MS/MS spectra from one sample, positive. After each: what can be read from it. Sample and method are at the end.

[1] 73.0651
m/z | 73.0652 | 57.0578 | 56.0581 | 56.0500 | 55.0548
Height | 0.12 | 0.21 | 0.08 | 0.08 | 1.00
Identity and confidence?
The ion is C4H9O+. Likely class: Organooxygen compounds. May be an in-source fragment. Estimated probability 0.99. Observed at 55 s.
Peaks: 55.0548 C4H7+ | 73.0652 C4H9O+ (precursor)

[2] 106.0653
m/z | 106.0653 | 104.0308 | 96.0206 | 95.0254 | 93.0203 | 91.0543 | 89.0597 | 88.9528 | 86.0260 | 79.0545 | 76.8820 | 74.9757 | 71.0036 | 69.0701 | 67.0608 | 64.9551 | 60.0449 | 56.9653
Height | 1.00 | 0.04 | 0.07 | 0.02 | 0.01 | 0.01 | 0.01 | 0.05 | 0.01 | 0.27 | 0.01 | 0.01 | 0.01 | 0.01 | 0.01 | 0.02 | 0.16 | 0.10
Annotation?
The ion is C7H8N+. Observed at 41 s.

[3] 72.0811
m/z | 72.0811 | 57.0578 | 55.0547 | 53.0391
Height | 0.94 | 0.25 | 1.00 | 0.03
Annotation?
The ion is C4H10N+. Estimated probability 1.00. Observed at 42 s.
Peaks: 55.0547 C4H7+ | 72.0811 C4H10N+ (precursor)

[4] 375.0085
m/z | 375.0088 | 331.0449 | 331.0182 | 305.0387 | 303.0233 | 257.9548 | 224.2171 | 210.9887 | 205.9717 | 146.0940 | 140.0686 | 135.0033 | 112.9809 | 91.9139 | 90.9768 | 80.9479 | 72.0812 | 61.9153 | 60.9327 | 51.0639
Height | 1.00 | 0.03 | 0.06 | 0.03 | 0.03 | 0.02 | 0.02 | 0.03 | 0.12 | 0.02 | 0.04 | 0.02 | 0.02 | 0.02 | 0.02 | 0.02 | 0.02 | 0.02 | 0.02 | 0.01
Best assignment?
Precursor loses CO2 to 331.0182. Fragments with one fitting formula: 72.0812 C4H10N+. No confident formula. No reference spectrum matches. Observed at 40 s.

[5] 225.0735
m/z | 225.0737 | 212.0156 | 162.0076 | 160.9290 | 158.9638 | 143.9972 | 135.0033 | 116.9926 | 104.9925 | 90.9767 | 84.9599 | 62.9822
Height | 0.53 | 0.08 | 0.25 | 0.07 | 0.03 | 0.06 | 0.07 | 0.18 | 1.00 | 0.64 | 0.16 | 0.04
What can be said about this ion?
Tentative composition C9H14NaO5+. This ion alone may not settle the call. Much of the strong signal is not assigned to this ion. Observed at 42 s.

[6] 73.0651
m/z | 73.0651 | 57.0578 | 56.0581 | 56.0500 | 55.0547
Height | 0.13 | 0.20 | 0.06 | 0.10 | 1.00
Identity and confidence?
The ion is C4H9O+. Likely class: Organooxygen compounds. May be an in-source fragment. Estimated probability 0.99. Observed at 43 s.
Peaks: 55.0547 C4H7+ | 73.0651 C4H9O+ (precursor)

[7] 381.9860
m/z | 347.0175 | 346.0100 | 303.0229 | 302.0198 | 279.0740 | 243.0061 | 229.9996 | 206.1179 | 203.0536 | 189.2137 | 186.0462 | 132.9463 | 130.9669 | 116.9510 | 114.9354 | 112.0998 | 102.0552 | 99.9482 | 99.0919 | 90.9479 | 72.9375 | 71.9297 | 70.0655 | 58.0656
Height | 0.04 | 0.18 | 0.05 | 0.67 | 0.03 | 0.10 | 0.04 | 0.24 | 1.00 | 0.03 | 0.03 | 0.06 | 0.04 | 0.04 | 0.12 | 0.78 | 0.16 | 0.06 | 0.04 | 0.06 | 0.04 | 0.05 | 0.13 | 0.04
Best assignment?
Precursor loses HCl to 346.0100, HPO3 to 302.0198. Fragments with one fitting formula: 102.0552 C4H8NO2+, 70.0655 C4H8N+. No confident formula. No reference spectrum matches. Observed at 51 s.

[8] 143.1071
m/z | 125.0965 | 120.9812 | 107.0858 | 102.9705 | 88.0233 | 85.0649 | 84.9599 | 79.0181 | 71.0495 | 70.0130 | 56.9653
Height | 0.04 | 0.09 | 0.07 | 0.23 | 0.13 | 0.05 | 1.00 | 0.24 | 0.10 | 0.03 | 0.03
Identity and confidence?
Ion C8H15O2+, likely [M+H]+ of C8H14O2; structure open. Much of the strong signal is not assigned to this ion. Observed at 50 s.

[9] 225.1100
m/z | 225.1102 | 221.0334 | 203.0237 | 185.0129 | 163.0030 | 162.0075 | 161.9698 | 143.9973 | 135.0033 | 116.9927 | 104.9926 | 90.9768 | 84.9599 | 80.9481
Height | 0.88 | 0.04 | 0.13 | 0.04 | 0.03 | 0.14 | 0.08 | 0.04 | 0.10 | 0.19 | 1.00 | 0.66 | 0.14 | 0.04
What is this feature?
Tentative composition C10H18NaO4+. The call may need more than this one scan. Much of the strong signal is not assigned to this ion. Observed at 51 s.

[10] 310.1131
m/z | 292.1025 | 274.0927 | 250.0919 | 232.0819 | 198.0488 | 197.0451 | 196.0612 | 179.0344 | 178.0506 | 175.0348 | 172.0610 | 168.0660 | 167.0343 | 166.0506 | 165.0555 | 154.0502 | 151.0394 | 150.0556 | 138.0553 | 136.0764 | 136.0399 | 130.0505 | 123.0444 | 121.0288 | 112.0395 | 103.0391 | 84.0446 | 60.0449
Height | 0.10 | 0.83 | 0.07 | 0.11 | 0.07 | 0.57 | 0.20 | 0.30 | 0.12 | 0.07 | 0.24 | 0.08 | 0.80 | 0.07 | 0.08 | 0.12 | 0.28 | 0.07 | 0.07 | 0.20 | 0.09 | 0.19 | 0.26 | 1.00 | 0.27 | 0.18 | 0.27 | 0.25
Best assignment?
Likely N-acetylneuraminate, CC(=O)NC1C(O)CC(O)(C(=O)O)OC1C(O)C(O)CO or a close isomer (C11H19NO9, [M+H]+). Likely class: Organooxygen compounds. Estimated probability 0.83. Observed at 48 s.
Chance of each structure for C11H19NO9 [M+H]+: N-acetylneuraminate, CC(=O)NC1C(O)CC(O)(C(=O)O)OC1C(O)C(O)CO (36%) | Aceneuramic acid, CC(=O)NC(C(O)CC(=O)C(=O)O)C(O)C(O)C(O)CO (6%) | CC(=O)NC1C(O)CC(O)(C(=O)O)OC(CO)C(O)C1O (5%) | none of these (53%)
Peaks: 60.0449 C2H6NO+ | 84.0446 C4H6NO+ | 103.0391 C4H7O3+ | 112.0395 C5H6NO2+ | 121.0288 C7H5O2+ | 123.0444 C7H7O2+ | 130.0505 C5H8NO3+ | 136.0399 C7H6NO2+ | 136.0764 C8H10NO+ | 138.0553 C7H8NO2+ | 150.0556 C8H8NO2+ | 151.0394 C8H7O3+ | 154.0502 C7H8NO3+ | 165.0555 C9H9O3+ | 166.0506 C8H8NO3+ | 167.0343 C8H7O4+ | 168.0660 C8H10NO3+ | 172.0610 C7H10NO4+ | 178.0506 C9H8NO3+ | 179.0344 C9H7O4+ | 196.0612 C9H10NO4+ | 197.0451 C9H9O5+ | 232.0819 C9H14NO6+ | 250.0919 C9H16NO7+ | 274.0927 C11H16NO7+ | 292.1025 C11H18NO8+

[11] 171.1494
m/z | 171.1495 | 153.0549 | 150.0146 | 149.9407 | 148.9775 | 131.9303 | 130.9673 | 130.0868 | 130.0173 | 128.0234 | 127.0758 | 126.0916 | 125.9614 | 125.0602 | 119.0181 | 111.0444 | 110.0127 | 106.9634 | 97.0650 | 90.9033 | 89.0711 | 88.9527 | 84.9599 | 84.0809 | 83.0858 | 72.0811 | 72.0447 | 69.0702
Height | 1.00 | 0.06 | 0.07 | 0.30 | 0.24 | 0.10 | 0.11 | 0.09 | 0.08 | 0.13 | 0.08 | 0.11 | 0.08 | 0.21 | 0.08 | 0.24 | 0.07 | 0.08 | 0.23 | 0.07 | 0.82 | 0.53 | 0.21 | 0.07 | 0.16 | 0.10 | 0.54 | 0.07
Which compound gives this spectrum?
Ion C9H19N2O+, likely [M+H]+ of C9H18N2O; structure open. Observed at 52 s.

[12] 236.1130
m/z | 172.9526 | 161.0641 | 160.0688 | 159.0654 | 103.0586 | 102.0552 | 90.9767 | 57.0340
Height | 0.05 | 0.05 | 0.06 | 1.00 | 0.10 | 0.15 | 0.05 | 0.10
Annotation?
[M+NH4]+ of C9H14O6, probably triacetin, CC(=O)OCC(COC(C)=O)OC(C)=O. Estimated probability 0.89. Observed at 50 s.
Chance of each structure for C9H14O6 [M+NH4]+: triacetin, CC(=O)OCC(COC(C)=O)OC(C)=O (89%) | none of these (11%)
Peaks: 57.0340 C3H5O+ | 159.0654 C7H11O4+

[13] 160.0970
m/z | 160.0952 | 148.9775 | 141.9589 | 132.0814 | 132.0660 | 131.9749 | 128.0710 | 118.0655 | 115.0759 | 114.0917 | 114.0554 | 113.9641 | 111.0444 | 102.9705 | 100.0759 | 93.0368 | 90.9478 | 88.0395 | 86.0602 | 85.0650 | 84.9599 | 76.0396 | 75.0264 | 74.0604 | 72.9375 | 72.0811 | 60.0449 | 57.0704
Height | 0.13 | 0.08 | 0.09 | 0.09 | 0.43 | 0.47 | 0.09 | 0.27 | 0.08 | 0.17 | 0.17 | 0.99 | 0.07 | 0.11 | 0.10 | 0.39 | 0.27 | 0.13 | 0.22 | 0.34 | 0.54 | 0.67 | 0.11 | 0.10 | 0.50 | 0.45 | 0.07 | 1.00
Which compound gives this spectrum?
Ion C7H14NO3+, likely [M+H]+ of C7H13NO3; structure open. Observed at 57 s.

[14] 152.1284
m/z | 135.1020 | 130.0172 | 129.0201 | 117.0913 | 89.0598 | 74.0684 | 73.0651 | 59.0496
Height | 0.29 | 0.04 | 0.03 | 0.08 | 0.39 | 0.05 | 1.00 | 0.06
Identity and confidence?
[M+NH4]+ of C6H14O3, probably 2-(2-Ethoxyethoxy)ethanol, CCOCCOCCO. Likely class: Organooxygen compounds. Estimated probability 0.81. Observed at 44 s.
Chance of each structure for C6H14O3 [M+NH4]+: 2-(2-Ethoxyethoxy)ethanol, CCOCCOCCO (81%) | none of these (19%)
Peaks: 59.0496 C3H7O+ | 73.0651 C4H9O+ from *CCOCC | 89.0598 C4H9O2+ | 117.0913 C6H13O2+ | 135.1020 C6H15O3+

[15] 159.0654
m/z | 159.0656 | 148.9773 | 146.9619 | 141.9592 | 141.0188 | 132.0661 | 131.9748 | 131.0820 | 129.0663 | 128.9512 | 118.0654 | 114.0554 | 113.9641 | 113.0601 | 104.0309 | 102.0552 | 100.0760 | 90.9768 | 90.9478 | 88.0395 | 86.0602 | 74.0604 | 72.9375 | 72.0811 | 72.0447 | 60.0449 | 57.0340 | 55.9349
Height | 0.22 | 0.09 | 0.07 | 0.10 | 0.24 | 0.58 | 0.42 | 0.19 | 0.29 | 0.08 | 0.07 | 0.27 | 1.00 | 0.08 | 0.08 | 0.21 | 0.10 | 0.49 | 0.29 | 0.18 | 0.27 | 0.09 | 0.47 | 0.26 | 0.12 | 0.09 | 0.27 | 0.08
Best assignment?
Tentative composition C7H11O4+. May be an in-source fragment. Much of the strong signal is not assigned to this ion. Observed at 49 s.

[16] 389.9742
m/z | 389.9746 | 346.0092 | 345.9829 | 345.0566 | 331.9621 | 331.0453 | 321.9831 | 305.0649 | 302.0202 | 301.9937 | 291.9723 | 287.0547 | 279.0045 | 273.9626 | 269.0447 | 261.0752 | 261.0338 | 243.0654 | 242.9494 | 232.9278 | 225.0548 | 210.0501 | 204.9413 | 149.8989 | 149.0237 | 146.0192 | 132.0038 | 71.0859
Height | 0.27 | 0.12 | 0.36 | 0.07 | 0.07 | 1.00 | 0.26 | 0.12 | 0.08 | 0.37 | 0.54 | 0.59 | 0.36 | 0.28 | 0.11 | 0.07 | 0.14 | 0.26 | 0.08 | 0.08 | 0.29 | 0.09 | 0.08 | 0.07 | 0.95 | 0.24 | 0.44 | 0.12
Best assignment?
Fragments with one fitting formula: 71.0859 C5H11+. No confident formula. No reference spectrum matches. Observed at 41 s.

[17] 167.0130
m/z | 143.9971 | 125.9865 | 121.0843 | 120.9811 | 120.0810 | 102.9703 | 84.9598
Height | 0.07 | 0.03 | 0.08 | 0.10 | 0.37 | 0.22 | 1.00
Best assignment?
Reads as calcium adduct ion (CaC5H7N2O2+). Estimated probability 0.86. Observed at 44 s.

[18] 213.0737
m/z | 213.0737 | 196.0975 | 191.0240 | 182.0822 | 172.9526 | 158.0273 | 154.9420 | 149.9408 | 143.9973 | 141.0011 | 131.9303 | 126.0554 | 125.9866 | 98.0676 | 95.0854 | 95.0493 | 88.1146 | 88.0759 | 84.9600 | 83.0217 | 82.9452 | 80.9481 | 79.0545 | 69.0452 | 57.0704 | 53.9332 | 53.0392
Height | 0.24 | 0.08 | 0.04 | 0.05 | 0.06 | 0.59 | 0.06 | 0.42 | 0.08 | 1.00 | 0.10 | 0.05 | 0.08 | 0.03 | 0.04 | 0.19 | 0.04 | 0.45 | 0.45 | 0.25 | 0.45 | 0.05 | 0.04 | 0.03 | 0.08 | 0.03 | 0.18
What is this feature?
Fragments with one fitting formula: 57.0704 C4H9+, 53.0392 C4H5+. No confident formula. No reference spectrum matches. Observed at 51 s.

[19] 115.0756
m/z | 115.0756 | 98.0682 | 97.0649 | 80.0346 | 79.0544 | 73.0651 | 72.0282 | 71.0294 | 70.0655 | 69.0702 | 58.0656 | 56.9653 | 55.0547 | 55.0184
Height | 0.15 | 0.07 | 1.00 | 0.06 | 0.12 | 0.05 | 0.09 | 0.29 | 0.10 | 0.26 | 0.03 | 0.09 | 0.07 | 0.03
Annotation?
Precursor loses H2O to 97.0649, 2 H2O to 79.0544, CH2O2 to 69.0702. Fragments with one fitting formula: 97.0649 C6H9O+, 73.0651 C4H9O+, 70.0655 C4H8N+, 69.0702 C5H9+, 55.0547 C4H7+. No confident formula. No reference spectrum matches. Observed at 40 s.

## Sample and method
Species: Mus musculus
Acquired on: Q Exactive
Study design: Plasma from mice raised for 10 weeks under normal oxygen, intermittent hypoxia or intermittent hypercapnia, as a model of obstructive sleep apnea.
This injection: material: blood plasma; time: 10 weeks
Study: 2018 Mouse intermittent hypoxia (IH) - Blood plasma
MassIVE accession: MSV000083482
